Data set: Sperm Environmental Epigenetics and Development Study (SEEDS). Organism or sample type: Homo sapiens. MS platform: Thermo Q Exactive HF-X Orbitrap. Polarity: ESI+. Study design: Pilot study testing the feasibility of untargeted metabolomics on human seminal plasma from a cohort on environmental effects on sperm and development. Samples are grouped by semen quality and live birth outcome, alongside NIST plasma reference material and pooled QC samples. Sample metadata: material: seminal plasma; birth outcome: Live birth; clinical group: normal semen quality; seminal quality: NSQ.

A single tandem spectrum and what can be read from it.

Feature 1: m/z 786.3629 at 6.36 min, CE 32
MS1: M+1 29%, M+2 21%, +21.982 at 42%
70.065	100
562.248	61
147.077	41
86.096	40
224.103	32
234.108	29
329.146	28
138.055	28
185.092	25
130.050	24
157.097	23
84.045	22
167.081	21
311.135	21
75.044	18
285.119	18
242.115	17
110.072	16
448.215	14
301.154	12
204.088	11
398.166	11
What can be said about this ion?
Low-mass fragments fit 167.081 C8H11N2O2+, 157.097 C7H13N2O2+, 147.077 C5H11N2O3+, 138.055 C7H8NO2+, 130.050 C5H8NO3+, 86.096 C5H12N+, 84.045 C4H6NO+, 75.044 C3H7O2+, 70.065 C4H8N+.
